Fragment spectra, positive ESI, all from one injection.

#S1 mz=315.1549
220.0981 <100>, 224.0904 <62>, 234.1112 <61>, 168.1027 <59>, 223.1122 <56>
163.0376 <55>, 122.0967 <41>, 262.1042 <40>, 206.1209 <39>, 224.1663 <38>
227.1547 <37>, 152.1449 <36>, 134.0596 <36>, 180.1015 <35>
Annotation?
Losses from the precursor: C3H9NO2 to 224.0904. Small ions: 122.0967 C8H12N+. Formula candidates: C14H23N2O6+ 0.16. Elutes at 4.2 min.

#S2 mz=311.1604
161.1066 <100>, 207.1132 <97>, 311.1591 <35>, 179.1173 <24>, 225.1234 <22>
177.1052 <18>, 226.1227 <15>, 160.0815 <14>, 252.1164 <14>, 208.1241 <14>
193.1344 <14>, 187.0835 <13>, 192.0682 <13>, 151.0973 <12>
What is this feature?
Losses from the precursor: C5H8O4 to 179.1173. Formula candidates: C15H23N2O5+ 0.22. Elutes at 4.0 min.

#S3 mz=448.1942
259.1187 <100>, 448.1938 <31> = precursor, 302.1246 <24> = C14H16N5O3+, 284.1160 <24>, 406.1704 <23> = C18H24N5O6+
260.1199 <16>, 301.1405 <15>, 285.1141 <9>, 303.1299 <6>, 319.1453 <5>
168.0906 <5>, 288.0916 <5> = C9H14N5O6+, 126.0707 <5>, 230.0968 <5>
Best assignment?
[M+H]+ of C19H25N7O6; best candidate, uncertain: NC1=NC2NCC(CNc3ccc(C(=O)NC(CCC(=O)O)C(=O)O)cc3)NC2C(=O)N1. Likely class: Carboxylic acids and derivatives. (p = 0.57). Elutes at 4.0 min.
Ranked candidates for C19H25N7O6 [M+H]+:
  NC1=NC2NCC(CNc3ccc(C(=O)NC(CCC(=O)O)C(=O)O)cc3)NC2C(=O)N1: 57%
  not listed: 43%

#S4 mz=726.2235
163.0397 <100> = C9H7O3+, 355.1021 <20> = C16H19O9+, 164.0427 <11>, 356.1061 <4>
Identity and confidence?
Tentatively Chlorogenic Acid, O=C(C=Cc1ccc(O)c(O)c1)OC1CC(O)(C(=O)O)CC(O)C1O or a related isomer (C16H18O9, [2M+NH4]+). This ion alone may not settle the call. (p = 0.65). Elutes at 4.1 min.

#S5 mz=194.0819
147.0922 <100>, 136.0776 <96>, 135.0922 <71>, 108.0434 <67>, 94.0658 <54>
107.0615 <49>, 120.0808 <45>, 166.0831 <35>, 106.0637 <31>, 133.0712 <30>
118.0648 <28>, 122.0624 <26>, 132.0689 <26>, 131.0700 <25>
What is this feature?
Best ion formula, uncertain: C10H12NO3+. Much of the strong signal is not assigned to this ion. Elutes at 4.2 min.

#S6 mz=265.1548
163.0391 <100> = C9H7O3+, 123.0442 <84> = C7H7O2+, 222.1129 <62> = C12H16NO3+, 135.0435 <57> = C8H7O2+, 112.1120 <37> = C7H14N+
145.0283 <33> = C9H5O2+, 117.0334 <29> = C8H5O+, 165.0542 <21> = C9H9O3+, 89.0384 <14> = C7H5+, 164.0427 <10>
223.1154 <9>, 84.0806 <8> = C5H10N+, 107.0494 <8> = C7H7O+, 129.1392 <5> = C7H17N2+
What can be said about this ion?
Likely formula C14H20N2O3 ([M+H]+, ion C14H21N2O3+). (p = 0.80). Elutes at 3.9 min.
Ranked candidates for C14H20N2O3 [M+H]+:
  N-(5-aminopentyl)-3-(3,4-dihydroxyphenyl)prop-2-enamide, NCCCCCNC(=O)C=Cc1ccc(O)c(O)c1 (in silico): 15%
  not listed: 85%

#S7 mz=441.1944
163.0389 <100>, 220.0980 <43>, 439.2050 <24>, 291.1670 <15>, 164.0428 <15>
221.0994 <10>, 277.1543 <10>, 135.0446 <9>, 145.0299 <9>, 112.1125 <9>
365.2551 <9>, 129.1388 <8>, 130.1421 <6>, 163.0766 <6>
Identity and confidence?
Small ions: 129.1388 C7H17N2+, 112.1125 C7H14N+. Elutes at 4.1 min.

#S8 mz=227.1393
137.1074 <100> = C8H13N2+, 163.1229 <51> = C10H15N2+, 122.0853 <47>, 149.1060 <45>, 135.0917 <37> = C8H11N2+
191.1172 <37> = C11H15N2O+, 161.1069 <36> = C10H13N2+, 146.0834 <33> = C9H10N2+•, 133.0743 <29>, 134.0815 <29> = C5H12NO3+
106.0642 <28> = C7H8N+, 136.1000 <26> = C8H12N2+•, 171.0957 <26>, 209.1243 <26>
What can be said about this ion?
Best ion formula, uncertain: C11H19N2O3+. (p = 0.60). Elutes at 3.9 min.

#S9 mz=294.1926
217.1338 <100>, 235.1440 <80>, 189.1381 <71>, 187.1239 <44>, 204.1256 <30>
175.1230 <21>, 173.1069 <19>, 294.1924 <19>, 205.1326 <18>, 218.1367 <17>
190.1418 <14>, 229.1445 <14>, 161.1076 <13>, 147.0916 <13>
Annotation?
Formula candidates: C14H24N5O2+ 0.75. The first would be C14H23N5O2 as [M+H]+. If C14H24N5O2+: fragment formulas: 235.1440 C13H19N2O2+, 229.1445 C13H17N4+, 217.1338 C13H17N2O+, 205.1326 C12H17N2O+, 189.1381 C12H17N2+, 187.1239 C12H15N2+, 175.1230 C11H15N2+, 173.1069 C11H13N2+, 161.1076 C10H13N2+, 147.0916 C9H11N2+. Elutes at 3.9 min.

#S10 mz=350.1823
291.1343 <100> = C15H19N2O4+, 350.1821 <44> = precursor, 290.1503 <41> = C15H20N3O3+, 160.0757 <25> = C10H10NO+, 132.0807 <23> = C9H10N+
205.0968 <19> = C11H13N2O2+, 292.1373 <16>, 163.0502 <12> = C8H7N2O2+, 98.0596 <12> = C5H8NO+, 245.1291 <10> = C14H17N2O2+
230.0920 <7> = C12H12N3O2+, 177.1023 <7> = C10H13N2O+, 184.0977 <7> = C9H14NO3+, 263.1391 <6> = C14H19N2O3+
Identity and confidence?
Likely formula C16H23N5O4 ([M+H]+, ion C16H24N5O4+). (p = 0.81). Elutes at 4.2 min.

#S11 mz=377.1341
272.0923 <100> = C15H14NO4+, 300.0866 <84> = C16H14NO5+, 165.0545 <74> = C9H9O3+, 342.0977 <56> = C18H16NO6+, 324.0853 <51> = C18H14NO5+
147.0433 <49> = C9H7O2+, 274.1071 <48> = C15H16NO4+, 228.1029 <43> = C14H14NO2+, 123.0441 <41> = C7H7O2+, 299.1024 <39> = C16H15N2O4+
119.0494 <38> = C8H7O+, 160.0387 <30> = C9H6NO2+, 244.0952 <25> = C14H14NO3+, 229.1046 <18>
What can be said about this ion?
Best ion formula, uncertain: C18H21N2O7+. (p = 0.82). Elutes at 4.1 min.

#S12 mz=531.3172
222.1129 <100> = C12H16NO3+, 293.1862 <89> = C16H25N2O3+, 531.3154 <30> = precursor, 294.1894 <17>, 223.1144 <17>
165.0545 <12> = C9H9O3+, 123.0450 <6> = C7H7O2+
Which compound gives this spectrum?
[M+H]+ of C28H42N4O6, probably Kukoamine A, O=C(CCc1ccc(O)c(O)c1)NCCCNCCCCNCCCNC(=O)CCc1ccc(O)c(O)c1. Likely class: Phenols. (p = 0.79). Elutes at 3.9 min.
Ranked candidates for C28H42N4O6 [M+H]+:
  Kukoamine A, O=C(CCc1ccc(O)c(O)c1)NCCCNCCCCNCCCNC(=O)CCc1ccc(O)c(O)c1: 79%
  Kukoamine B, NCCCN(CCCCNCCCNC(=O)CCc1ccc(O)c(O)c1)C(=O)CCc1ccc(O)c(O)c1: 14%
  not listed: 7%

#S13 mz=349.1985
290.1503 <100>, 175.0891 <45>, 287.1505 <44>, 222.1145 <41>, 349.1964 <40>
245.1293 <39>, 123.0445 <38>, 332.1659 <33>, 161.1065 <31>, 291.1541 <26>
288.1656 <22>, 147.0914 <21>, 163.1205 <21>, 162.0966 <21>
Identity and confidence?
Small ions: 147.0914 C9H11N2+. Elutes at 3.9 min.

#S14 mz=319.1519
277.1287 <100> = C13H17N4O3+, 259.1184 <41> = C13H15N4O2+, 231.0773 <40> = C12H11N2O3+, 302.1240 <30> = C14H16N5O3+, 284.1159 <26> = C14H14N5O2+
278.1315 <14>, 319.1554 <13>, 132.0437 <12> = C8H6NO+, 261.1220 <12>, 233.1381 <12> = C12H17N4O+
150.0561 <11> = C8H8NO2+, 134.0593 <9> = C8H8NO+, 132.0795 <9> = C9H10N+, 303.1295 <9>
Identity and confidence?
Best ion formula, uncertain: C14H19N6O3+. This scan alone may not settle the call. (p = 0.61). Elutes at 4.0 min.

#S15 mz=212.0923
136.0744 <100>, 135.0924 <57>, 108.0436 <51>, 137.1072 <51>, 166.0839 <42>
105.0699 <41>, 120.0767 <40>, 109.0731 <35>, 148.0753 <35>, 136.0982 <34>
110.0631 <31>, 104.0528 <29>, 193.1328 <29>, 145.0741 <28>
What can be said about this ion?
Likely formula C10H13NO4 ([M+H]+, ion C10H14NO4+). Elutes at 4.2 min.

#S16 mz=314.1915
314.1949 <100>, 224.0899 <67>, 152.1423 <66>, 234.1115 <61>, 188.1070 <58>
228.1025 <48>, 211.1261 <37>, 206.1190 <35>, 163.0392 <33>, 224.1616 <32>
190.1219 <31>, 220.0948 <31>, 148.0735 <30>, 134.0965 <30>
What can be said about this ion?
Small ions: 134.0965 C9H12N+. Elutes at 4.1 min.

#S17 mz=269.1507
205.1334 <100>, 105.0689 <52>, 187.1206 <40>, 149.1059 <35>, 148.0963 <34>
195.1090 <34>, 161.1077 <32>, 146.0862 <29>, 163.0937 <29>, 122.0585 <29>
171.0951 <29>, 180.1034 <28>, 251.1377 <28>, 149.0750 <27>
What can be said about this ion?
Best ion formula, uncertain: C13H21N2O4+. Elutes at 4.2 min.

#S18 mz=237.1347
150.0544 <100> = C8H8NO2+, 177.1025 <64> = C10H13N2O+, 149.0712 <49> = C8H9N2O+, 120.0800 <46> = C8H10N+, 112.0397 <45> = C5H6NO2+
108.0442 <44> = C6H6NO+, 145.0763 <39> = C9H9N2+, 178.0872 <38> = C10H12NO2+, 202.0993 <38>, 132.0666 <36>
122.0216 <29> = C4H2N4O+•, 221.1316 <28>, 147.0897 <27>, 140.0318 <25> = C4H4N4O2+•
Which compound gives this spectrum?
Best ion formula, uncertain: C11H17N4O2+. This ion alone may not settle the call. (p = 0.73). Elutes at 3.8 min.

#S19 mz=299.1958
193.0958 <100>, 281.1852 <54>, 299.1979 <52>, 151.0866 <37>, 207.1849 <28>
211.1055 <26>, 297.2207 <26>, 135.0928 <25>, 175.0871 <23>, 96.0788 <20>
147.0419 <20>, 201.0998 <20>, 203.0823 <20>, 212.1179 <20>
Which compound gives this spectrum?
Losses from the precursor: H2O to 281.1852. Formula candidates: C15H27N2O4+ 0.66. The first would be C15H26N2O4 as [M+H]+. If C15H27N2O4+: fragments: 281.1852 C15H25N2O3+, 207.1849 C13H23N2+, 151.0866 C8H11N2O+, 135.0928 C8H11N2+. Elutes at 4.2 min.

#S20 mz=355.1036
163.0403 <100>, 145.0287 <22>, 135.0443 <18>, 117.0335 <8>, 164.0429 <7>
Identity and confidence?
The ion is C16H19O9+. This scan alone may not settle the call. Elutes at 4.1 min.

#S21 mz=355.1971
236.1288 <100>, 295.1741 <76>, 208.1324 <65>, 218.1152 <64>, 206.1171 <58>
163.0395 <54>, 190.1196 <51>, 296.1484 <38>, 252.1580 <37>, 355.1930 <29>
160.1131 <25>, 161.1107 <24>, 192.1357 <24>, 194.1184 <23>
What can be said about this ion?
Losses from the precursor: C2H4O2 to 295.1741. Small ions: 160.1131 C11H14N+. Elutes at 4.0 min.

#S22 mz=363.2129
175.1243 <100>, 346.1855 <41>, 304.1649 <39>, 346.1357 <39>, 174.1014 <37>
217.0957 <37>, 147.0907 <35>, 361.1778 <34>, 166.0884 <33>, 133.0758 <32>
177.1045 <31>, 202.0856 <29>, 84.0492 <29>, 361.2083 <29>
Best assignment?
Losses from the precursor: NH3 to 346.1855. Small ions: 133.0758 C8H9N2+. Elutes at 4.0 min.

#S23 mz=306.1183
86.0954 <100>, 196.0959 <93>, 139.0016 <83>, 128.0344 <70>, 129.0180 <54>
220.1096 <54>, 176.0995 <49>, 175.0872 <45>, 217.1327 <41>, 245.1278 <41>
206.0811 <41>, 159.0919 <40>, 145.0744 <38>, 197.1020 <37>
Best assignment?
The ion is C12H20NO8+. This scan alone may not settle the call. Elutes at 4.0 min.

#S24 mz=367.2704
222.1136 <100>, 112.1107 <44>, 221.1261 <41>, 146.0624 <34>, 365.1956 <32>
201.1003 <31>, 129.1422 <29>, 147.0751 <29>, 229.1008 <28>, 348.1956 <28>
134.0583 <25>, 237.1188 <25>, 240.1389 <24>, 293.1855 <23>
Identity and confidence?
Best ion formula, uncertain: C19H35N4O3+. This scan alone may not settle the call. Much of the strong signal is not assigned to this ion. Elutes at 4.0 min.

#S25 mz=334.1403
229.1340 <100> = C14H17N2O+, 188.0720 <82> = C11H10NO2+, 146.0598 <68> = C9H8NO+, 315.1696 <59>, 211.1226 <56> = C14H15N2+
225.0999 <35> = C11H15NO4+•, 171.0914 <30> = C11H11N2+, 247.1418 <27>, 201.1026 <24> = C12H13N2O+, 172.0992 <22> = C11H12N2+•
145.0770 <20> = C9H9N2+, 118.0634 <19>, 230.1360 <18>, 316.1722 <18>
Best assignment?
Tentatively Golotimod, NC(CCC(=O)NC(Cc1c[nH]c2ccccc12)C(=O)O)C(=O)O or a related isomer (C16H19N3O5, [M+H]+). Likely class: Carboxylic acids and derivatives. (p = 0.55). Elutes at 4.2 min.
Ranked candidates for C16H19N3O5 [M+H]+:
  Golotimod, NC(CCC(=O)NC(Cc1c[nH]c2ccccc12)C(=O)O)C(=O)O: 25%
  not listed: 75%

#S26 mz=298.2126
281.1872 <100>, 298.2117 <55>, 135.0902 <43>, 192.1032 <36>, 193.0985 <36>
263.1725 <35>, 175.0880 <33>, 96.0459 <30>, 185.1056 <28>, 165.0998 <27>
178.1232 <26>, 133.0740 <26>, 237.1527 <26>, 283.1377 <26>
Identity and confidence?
The ion is C15H28N3O3+. This scan alone may not settle the call. Much of the strong signal is not assigned to this ion. Elutes at 4.0 min.

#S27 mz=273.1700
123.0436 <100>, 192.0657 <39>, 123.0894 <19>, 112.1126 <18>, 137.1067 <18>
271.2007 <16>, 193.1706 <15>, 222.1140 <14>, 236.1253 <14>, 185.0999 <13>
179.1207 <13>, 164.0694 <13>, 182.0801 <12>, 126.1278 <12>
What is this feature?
Small ions: 126.1278 C8H16N+, 112.1126 C7H14N+. Elutes at 3.9 min.

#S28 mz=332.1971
315.1696 <100> = C18H23N2O3+, 105.0706 <77> = C8H9+, 332.1936 <46> = precursor, 121.0637 <28>, 193.0971 <27> = C10H13N2O2+
313.1549 <26>, 246.1219 <23> = C13H16N3O2+, 103.0543 <23> = C8H7+, 314.1609 <20> = C18H22N2O3+•, 175.0854 <19> = C10H11N2O+
297.1568 <19>, 316.1721 <18>, 133.0765 <16> = C8H9N2+, 330.1948 <16>
Identity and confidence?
Likely formula C18H25N3O3 ([M+H]+, ion C18H26N3O3+). (p = 0.72). Elutes at 4.1 min.

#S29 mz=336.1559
276.1334 <100> = C14H18N3O3+, 246.1240 <75> = C13H16N3O2+, 230.1286 <63> = C13H16N3O+, 202.1331 <31> = C12H16N3+, 318.1444 <22> = C16H20N3O4+
147.0772 <20> = C5H11N2O3+, 160.0864 <19> = C9H10N3+, 277.1389 <17>, 146.0708 <17> = C8H8N3+, 247.1280 <15>
300.1333 <15> = C16H18N3O3+, 161.1072 <14> = C10H13N2+, 272.1396 <14> = C15H18N3O2+, 175.0742 <13>
What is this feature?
Likely formula C16H21N3O5 ([M+H]+, ion C16H22N3O5+). This scan alone may not settle the call. (p = 0.73). Elutes at 4.0 min.
Ranked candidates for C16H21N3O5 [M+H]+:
  Gly-Tyr-Pro, NCC(=O)NC(Cc1ccc(O)cc1)C(=O)N1CCCC1C(=O)O: 11%
  Tyr-Gly-Pro, NC(Cc1ccc(O)cc1)C(=O)NCC(=O)N1CCCC1C(=O)O: 4%
  not listed: 85%

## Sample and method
Sample origin: Solanum tuberosum
MS platform: maXis Impact
This injection: flesh color: Red; treatment: Fries; material: potato tuber; strain: All Red; method: C18 reversed-phase, positive polarity, maXis Impact
Project: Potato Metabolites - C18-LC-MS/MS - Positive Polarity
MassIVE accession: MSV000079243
